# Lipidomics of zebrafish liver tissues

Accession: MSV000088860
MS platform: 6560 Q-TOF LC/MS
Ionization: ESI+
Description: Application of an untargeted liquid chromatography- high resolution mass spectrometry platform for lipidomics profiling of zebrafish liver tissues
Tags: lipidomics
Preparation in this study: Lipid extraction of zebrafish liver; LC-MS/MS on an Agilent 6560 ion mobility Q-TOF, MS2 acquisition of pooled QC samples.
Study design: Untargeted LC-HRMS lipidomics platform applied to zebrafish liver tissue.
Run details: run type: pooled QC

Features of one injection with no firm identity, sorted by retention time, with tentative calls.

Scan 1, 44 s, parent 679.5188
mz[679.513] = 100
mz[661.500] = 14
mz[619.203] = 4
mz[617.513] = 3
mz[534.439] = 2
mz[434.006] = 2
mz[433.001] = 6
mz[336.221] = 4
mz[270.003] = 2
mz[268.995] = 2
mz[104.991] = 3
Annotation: Tentative composition C40H71O8+.

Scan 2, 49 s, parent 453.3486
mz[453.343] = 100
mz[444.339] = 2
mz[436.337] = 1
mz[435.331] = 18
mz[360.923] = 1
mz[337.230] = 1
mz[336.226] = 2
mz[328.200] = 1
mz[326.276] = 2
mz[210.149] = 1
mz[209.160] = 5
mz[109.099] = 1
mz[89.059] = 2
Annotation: [M+H]+ of C24H44N4O4; best candidate, uncertain: O=C1CCCCC(=O)NCCCCCCNC(=O)CCCCC(=O)NCCCCCCN1. Class: Lactams. Confidence 0.62.
Ranked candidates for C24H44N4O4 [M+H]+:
  O=C1CCCCC(=O)NCCCCCCNC(=O)CCCCC(=O)NCCCCCCN1: 0.62
  O=C1CCCCCNC(=O)CCCCCNC(=O)CCCCCNC(=O)CCCCCN1: 0.08
  not listed: 0.30
Peak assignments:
  m/z 453.343 C24H45N4O4+ precursor
  m/z 435.331 C24H43N4O3+
  m/z 336.226 C18H30N3O3+
  m/z 210.149 C12H20NO2+
  m/z 209.160 C7H21N4O3+

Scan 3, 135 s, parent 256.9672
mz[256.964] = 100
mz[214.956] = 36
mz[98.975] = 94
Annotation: Reads as inorganic or metal-containing ion. Confidence 0.80.

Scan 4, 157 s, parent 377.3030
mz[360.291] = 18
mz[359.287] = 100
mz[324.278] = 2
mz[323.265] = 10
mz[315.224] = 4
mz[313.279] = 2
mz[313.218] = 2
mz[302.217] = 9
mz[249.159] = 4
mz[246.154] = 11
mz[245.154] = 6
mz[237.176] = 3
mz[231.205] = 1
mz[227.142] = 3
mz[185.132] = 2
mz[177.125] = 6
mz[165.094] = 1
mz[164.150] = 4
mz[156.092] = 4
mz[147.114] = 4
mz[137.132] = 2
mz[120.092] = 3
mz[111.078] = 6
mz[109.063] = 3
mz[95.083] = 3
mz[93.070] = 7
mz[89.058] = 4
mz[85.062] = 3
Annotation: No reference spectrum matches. No formula scored well. Neutral losses: H2O to 359.287. Fragments with one fitting formula: 93.070 C7H9+.

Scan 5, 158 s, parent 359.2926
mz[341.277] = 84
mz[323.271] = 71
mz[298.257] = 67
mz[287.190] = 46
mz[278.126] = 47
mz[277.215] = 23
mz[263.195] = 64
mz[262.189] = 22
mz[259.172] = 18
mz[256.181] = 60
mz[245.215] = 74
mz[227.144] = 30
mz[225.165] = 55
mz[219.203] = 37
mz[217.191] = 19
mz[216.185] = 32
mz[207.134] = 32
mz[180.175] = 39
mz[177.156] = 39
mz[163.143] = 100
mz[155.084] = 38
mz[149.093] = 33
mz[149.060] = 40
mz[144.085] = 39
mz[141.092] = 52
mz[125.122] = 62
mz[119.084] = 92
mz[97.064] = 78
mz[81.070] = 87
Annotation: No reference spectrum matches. No formula scored well. Neutral losses: H2O to 341.277. Fragments with one fitting formula: 81.070 C6H9+.

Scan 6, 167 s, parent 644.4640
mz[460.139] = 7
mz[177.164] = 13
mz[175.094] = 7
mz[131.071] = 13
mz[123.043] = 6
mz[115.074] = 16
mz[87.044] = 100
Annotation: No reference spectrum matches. No formula scored well. Fragments with one fitting formula: 131.071 C6H11O3+, 87.044 C4H7O2+.

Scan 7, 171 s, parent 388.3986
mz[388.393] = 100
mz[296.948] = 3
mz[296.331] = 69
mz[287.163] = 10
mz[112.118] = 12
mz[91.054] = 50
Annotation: [M]+ of C27H50N; probably N-Benzyldimethylstearyl ammonium, CCCCCCCCCCCCCCCCCC[N+](C)(C)Cc1ccccc1 or a near isomer. Confidence 0.81.
Ranked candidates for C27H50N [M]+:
  N-Benzyldimethylstearyl ammonium, CCCCCCCCCCCCCCCCCC[N+](C)(C)Cc1ccccc1: 0.44
  benzyl-methyl-octyl-undecylazanium, CCCCCCCCCCC[N+](C)(CCCCCCCC)Cc1ccccc1: 0.13
  not listed: 0.43
Peak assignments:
  m/z 388.393 C27H50N+ precursor
  m/z 296.331 C20H42N+
  m/z 91.054 C7H7+

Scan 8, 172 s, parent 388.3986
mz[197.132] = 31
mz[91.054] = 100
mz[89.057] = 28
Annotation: Tentative composition C27H50N+. Confidence 0.51.
Ranked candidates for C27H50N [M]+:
  N-Benzyldimethylstearyl ammonium, CCCCCCCCCCCCCCCCCC[N+](C)(C)Cc1ccccc1: 0.44
  not listed: 0.56
Peak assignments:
  m/z 91.054 C7H7+

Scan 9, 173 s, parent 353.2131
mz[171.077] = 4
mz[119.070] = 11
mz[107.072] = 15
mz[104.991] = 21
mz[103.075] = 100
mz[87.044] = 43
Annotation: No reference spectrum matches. Ranked ion formulas (unconfirmed): C21H30NaO3+ (score 0.10, explains 72%). Fragments with one fitting formula: 119.070 C5H11O3+, 87.044 C4H7O2+.

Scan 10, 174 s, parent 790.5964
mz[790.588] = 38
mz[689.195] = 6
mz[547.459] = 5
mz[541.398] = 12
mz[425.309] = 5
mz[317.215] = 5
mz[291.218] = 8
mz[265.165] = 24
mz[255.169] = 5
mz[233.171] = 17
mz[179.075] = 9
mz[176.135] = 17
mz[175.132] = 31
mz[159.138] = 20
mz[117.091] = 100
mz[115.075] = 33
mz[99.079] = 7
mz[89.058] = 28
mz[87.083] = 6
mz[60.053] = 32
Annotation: [M+NH4]+ of C39H80O14; best candidate, uncertain: CC(O)COC(C)COC(C)COC(C)COC(C)COC(C)COC(C)COC(C)COC(C)COC(C)COC(C)COC(C)COC(C)CO. Confidence 0.57.
Ranked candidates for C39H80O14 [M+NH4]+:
  CC(O)COC(C)COC(C)COC(C)COC(C)COC(C)COC(C)COC(C)COC(C)COC(C)COC(C)COC(C)COC(C)CO: 0.57
  not listed: 0.43
Peak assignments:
  m/z 790.588 C39H84NO14+ precursor
  m/z 541.398 C27H57O10+
  m/z 425.309 C21H45O8+
  m/z 291.218 C15H31O5+
  m/z 265.165 C12H25O6+
  m/z 175.132 C9H19O3+
  m/z 159.138 C9H19O2+
  m/z 117.091 C6H13O2+
  m/z 115.075 C6H11O2+

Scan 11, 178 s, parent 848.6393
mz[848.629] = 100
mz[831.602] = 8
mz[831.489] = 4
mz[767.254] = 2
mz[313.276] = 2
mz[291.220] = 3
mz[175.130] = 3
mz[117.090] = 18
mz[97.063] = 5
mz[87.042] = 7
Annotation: [M+NH4]+ of C42H86O15; best candidate, uncertain: CC(O)COC(C)COC(C)COC(C)COC(C)COC(C)COC(C)COC(C)COC(C)COC(C)COC(C)COC(C)COC(C)COC(C)CO. This scan alone may not settle the call. Confidence 0.52.
Ranked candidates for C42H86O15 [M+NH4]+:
  CC(O)COC(C)COC(C)COC(C)COC(C)COC(C)COC(C)COC(C)COC(C)COC(C)COC(C)COC(C)COC(C)COC(C)CO: 0.52
  not listed: 0.48
Peak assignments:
  m/z 848.629 C42H90NO15+ precursor
  m/z 831.602 C42H87O15+
  m/z 313.276 C22H35N+•
  m/z 291.220 C18H29NO2+•
  m/z 117.090 C6H13O2+

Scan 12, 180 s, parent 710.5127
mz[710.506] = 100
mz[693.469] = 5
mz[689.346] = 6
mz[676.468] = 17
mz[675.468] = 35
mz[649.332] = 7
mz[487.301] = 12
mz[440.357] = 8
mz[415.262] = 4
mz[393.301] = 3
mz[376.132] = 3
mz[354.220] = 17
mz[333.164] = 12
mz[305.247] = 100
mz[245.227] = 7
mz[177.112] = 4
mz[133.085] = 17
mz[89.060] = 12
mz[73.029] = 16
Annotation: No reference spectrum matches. No formula scored well. Neutral losses: H2O + NH3 to 675.468. Fragments with one fitting formula: 89.060 C4H9O2+, 73.029 C3H5O2+.

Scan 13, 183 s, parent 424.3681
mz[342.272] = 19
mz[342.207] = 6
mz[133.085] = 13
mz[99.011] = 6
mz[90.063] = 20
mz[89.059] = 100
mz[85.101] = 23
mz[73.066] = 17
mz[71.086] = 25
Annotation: [M+NH4]+ of C22H46O6; probably Laureth-5, CCCCCCCCCCCCOCCOCCOCCOCCOCCO or a near isomer. Class: Organooxygen compounds. Confidence 0.86.
Ranked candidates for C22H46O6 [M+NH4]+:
  Laureth-5, CCCCCCCCCCCCOCCOCCOCCOCCOCCO: 0.35
  not listed: 0.65
Peak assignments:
  m/z 85.101 C6H13+
  m/z 71.086 C5H11+

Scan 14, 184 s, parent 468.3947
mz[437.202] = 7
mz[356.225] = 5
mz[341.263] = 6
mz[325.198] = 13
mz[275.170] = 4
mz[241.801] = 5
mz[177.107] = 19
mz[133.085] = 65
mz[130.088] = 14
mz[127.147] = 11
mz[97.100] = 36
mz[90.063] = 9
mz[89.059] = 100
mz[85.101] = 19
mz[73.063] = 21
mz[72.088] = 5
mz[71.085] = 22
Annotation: Tentatively Hexaethylene glycol monododecyl ether, CCCCCCCCCCCCOCCOCCOCCOCCOCCOCCO or a related isomer (C24H50O7, [M+NH4]+). Class: Organooxygen compounds. This scan alone may not settle the call. Confidence 0.65.
Ranked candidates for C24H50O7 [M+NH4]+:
  Hexaethylene glycol monododecyl ether, CCCCCCCCCCCCOCCOCCOCCOCCOCCOCCO: 0.65
  not listed: 0.35
Peak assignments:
  m/z 85.101 C6H13+
  m/z 71.085 C5H11+

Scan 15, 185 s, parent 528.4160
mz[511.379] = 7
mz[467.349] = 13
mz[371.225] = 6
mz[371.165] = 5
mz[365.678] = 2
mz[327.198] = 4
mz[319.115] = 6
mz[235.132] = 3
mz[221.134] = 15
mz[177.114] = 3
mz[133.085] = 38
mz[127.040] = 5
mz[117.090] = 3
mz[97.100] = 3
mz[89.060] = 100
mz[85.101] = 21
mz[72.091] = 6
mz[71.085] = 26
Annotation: Tentatively CCCCCCCCCCOCCOCCOCCOCCOCCOCCOCCOCCO or a related isomer (C26H54O9, [M+NH4]+). Class: Organooxygen compounds. Confidence 0.68.
Ranked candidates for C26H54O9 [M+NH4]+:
  CCCCCCCCCCOCCOCCOCCOCCOCCOCCOCCOCCO: 0.68
  not listed: 0.32
Peak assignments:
  m/z 371.225 C16H35O9+
  m/z 133.085 C6H13O3+
  m/z 127.040 C6H7O3+
  m/z 89.060 C4H9O2+
  m/z 85.101 C6H13+
  m/z 71.085 C5H11+

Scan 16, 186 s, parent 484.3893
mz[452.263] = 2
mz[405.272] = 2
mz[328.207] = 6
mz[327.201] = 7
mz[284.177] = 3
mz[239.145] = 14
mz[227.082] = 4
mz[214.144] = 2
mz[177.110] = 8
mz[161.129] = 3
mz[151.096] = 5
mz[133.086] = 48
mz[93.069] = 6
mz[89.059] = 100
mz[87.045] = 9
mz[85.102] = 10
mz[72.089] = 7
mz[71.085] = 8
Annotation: Tentatively CCCCCCCCCCOCCOCCOCCOCCOCCOCCOCCO or a related isomer (C24H50O8, [M+NH4]+). Class: Organooxygen compounds. Confidence 0.52.
Ranked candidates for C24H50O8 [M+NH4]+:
  CCCCCCCCCCOCCOCCOCCOCCOCCOCCOCCO: 0.37
  not listed: 0.63
Peak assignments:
  m/z 327.201 C14H31O8+
  m/z 151.096 C6H15O4+
  m/z 133.086 C6H13O3+
  m/z 93.069 C7H9+
  m/z 89.059 C4H9O2+
  m/z 85.102 C6H13+
  m/z 71.085 C5H11+
